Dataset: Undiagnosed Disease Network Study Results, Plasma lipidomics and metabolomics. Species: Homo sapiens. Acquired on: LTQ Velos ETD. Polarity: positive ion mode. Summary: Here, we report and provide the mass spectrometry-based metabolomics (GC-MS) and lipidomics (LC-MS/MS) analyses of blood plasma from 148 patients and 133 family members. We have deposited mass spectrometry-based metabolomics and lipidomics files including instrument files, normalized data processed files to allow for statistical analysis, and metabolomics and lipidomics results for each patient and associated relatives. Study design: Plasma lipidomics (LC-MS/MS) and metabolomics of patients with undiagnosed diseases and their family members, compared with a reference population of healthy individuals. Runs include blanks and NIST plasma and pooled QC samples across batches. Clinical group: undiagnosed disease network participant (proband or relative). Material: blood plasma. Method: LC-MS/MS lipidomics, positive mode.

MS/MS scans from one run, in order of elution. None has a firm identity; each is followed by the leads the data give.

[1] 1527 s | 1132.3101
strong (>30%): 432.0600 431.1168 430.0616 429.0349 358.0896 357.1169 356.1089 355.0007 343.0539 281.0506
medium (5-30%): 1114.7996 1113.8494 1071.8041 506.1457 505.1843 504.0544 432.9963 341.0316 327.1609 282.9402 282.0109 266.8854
Reads as siloxane background ion. A better scan would help confirm this. Confidence 0.93.

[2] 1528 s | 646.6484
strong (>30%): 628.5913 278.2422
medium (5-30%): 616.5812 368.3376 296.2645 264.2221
Ion formula C43H84NO2+; adduct and structure open. A better scan would help confirm this. Much of the strong signal is not assigned to this ion.

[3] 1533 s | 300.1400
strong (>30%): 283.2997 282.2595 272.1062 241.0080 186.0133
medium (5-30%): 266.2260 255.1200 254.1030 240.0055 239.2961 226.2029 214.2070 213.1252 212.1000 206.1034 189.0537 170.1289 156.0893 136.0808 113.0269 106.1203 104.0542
Neutral losses: CH3NO to 255.1200.

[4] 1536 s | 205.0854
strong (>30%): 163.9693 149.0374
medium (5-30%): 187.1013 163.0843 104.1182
Best ion formula, uncertain: C12H13O3+.

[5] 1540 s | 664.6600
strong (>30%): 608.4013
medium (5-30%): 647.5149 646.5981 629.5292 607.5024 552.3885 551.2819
Ion formula C43H86NO3+; adduct and structure open. A better scan would help confirm this. Much of the strong signal is not assigned to this ion.

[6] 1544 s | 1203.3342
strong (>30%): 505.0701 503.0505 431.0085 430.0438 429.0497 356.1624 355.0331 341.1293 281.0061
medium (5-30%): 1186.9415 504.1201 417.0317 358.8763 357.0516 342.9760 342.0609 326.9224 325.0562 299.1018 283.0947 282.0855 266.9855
Reads as siloxane background ion. A better scan would help confirm this. Confidence 0.93.

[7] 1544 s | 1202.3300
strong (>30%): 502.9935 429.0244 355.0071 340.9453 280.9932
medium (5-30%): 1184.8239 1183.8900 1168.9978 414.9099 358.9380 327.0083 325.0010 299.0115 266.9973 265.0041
Reads as siloxane background ion. A better scan would help confirm this. Confidence 0.93.

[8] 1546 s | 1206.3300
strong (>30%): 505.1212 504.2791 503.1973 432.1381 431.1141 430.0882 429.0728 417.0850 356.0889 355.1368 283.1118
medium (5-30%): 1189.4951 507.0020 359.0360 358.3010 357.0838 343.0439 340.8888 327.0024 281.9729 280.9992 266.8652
Reads as siloxane background ion. A better scan would help confirm this. Confidence 0.93.

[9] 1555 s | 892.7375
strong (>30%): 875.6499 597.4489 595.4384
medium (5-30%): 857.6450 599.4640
Best ion formula, uncertain: C57H98NO6+.

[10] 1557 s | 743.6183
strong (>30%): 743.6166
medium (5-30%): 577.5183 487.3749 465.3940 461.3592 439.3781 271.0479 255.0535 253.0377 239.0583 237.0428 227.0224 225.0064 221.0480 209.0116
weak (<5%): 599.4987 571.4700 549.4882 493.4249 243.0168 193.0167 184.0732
Unassigned.

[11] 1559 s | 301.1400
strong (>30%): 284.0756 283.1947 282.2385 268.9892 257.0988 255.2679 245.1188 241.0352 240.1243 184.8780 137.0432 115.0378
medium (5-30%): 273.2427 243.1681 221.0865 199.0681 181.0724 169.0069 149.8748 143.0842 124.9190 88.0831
Best ion formula, uncertain: C16H22NaO4+. A better scan would help confirm this. Much of the strong signal is not assigned to this ion.

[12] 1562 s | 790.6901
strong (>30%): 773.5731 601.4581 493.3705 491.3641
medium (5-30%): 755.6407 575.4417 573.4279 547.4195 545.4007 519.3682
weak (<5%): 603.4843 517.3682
Best ion formula, uncertain: C49H92NO6+. A better scan would help confirm this. Much of the strong signal is not assigned to this ion.

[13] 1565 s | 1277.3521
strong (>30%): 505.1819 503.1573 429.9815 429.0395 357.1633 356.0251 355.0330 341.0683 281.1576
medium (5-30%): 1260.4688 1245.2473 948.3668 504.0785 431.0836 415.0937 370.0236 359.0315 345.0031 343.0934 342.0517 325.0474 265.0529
Reads as siloxane background ion. A better scan would help confirm this. Confidence 0.93.

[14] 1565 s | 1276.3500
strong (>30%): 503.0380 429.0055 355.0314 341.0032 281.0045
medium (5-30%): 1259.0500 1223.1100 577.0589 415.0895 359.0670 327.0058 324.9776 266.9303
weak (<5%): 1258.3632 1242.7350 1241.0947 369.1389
Reads as siloxane background ion. A better scan would help confirm this. Confidence 0.93.

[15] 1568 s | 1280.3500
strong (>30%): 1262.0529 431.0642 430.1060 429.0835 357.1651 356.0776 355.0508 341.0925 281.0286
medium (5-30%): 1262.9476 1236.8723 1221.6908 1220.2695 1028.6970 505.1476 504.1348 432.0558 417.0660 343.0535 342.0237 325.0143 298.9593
Reads as siloxane background ion. A better scan would help confirm this. Confidence 0.93.

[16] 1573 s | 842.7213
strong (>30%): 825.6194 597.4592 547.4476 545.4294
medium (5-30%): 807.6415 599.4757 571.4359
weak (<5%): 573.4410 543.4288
Ion formula C53H96NO6+; adduct and structure open. A better scan would help confirm this. Much of the strong signal is not assigned to this ion.

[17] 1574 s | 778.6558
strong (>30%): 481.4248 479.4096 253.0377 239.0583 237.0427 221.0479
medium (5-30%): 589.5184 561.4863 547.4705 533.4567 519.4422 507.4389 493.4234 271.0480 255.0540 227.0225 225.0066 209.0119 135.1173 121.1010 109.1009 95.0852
Fragments with one fitting formula: 121.1010 C9H13+, 109.1009 C8H13+, 95.0852 C7H11+.

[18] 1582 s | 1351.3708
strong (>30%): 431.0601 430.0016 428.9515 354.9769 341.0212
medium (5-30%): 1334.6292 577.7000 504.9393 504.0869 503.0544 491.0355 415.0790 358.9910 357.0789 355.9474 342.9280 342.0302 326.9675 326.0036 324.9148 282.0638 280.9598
Reads as siloxane background ion. A better scan would help confirm this. Confidence 0.93.

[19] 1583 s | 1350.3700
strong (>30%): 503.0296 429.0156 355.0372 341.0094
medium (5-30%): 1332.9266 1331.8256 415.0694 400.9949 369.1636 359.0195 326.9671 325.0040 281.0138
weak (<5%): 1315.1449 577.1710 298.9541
Reads as siloxane background ion. A better scan would help confirm this. Confidence 0.93.

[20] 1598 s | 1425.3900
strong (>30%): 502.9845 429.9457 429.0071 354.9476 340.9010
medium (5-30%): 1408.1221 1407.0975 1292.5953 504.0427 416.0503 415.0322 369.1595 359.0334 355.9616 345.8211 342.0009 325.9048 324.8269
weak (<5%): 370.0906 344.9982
Reads as siloxane background ion. A better scan would help confirm this. Confidence 0.93.

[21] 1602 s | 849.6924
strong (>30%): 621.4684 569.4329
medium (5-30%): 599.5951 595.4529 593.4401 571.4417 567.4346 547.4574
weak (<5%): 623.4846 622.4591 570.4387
Ion formula C53H94NaO6+; adduct and structure open. A better scan would help confirm this. Much of the strong signal is not assigned to this ion.

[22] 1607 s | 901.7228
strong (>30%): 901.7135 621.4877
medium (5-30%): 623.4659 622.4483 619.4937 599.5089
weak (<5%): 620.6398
Best ion formula, uncertain: C57H98NaO6+.
Peak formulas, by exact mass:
m/z 619.4937 C38H67O6+
m/z 621.4877 C41H65O4+
